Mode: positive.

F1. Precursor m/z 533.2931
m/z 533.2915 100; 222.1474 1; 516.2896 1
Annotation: The ion is C24H46NaO11+. A better scan would help confirm this. Retention 7.1 min.

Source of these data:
Source given for the study: environmental samples
Mass spectrometer: LTQ Orbitrap Elite
This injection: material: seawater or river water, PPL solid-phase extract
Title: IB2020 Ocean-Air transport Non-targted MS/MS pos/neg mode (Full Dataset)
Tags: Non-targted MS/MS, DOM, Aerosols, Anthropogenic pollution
